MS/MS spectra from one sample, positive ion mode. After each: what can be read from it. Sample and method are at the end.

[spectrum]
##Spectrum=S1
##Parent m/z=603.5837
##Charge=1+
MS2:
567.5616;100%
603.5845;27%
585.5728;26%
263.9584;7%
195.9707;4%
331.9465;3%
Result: Best ion formula, uncertain: C39H75N2O2+. Confidence 0.71. Retention 736 s.
Peak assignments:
567.5616 = C39H71N2+
585.5728 = C39H73N2O+
603.5845 = C39H75N2O2+ (precursor)
Structure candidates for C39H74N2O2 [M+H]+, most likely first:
4-[5-(1-hydroxyoctadecyl)-1H-imidazol-2-yl]octadecanal, CCCCCCCCCCCCCCCCCC(O)c1cnc(C(CCC=O)CCCCCCCCCCCCCC)[nH]1 0.15
other 0.85

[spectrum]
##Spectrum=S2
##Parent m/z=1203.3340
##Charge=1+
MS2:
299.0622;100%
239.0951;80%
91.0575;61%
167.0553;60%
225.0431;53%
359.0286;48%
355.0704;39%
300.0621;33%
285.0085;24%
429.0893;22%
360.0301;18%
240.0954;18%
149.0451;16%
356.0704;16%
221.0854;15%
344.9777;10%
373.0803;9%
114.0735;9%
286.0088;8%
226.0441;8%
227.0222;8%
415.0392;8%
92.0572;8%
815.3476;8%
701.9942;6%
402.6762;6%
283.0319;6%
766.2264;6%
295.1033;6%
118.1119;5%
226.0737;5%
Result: Reads as siloxane background ion. Confidence 0.95. Retention 732 s.

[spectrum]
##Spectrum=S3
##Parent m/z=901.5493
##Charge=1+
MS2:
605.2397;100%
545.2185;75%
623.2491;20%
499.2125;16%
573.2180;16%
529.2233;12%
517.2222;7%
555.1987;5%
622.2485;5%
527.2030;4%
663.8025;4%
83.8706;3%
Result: Likely formula C55H72N4O7 ([M+H]+, ion C55H73N4O7+). Confidence 0.87. Retention 820 s.
Peak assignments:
545.2185 = C33H29N4O4+
605.2397 = C35H33N4O6+
623.2491 = C35H35N4O7+
Structure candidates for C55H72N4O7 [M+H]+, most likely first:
C=Cc1c(C)c2cc3nc(c4c5[nH]c(cc6nc(cc1[nH]2)C(C=O)=C6CC)c(C)c5C(=O)C4(O)C(=O)OC)C(CCC(=O)OCC=C(C)CCCC(C)CCCC(C)CCCC(C)C)C3C 0.30
C=Cc1c(C)c2cc3nc(c4c5[nH]c(cc6nc(cc1[nH]2)C(C=O)=C6CC)c(C)c5C(=O)C4C(=O)OC)C(CCC(=O)OCC=C(C)CCCC(C)CCCC(C)CCCC(C)C)C3(C)O (in silico) 0.03
other 0.67

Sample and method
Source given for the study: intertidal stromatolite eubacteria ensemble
Instrument: Q Exactive
Preparation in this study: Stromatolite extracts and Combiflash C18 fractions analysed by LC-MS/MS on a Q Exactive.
Run details: setting: intertidal pool
Study: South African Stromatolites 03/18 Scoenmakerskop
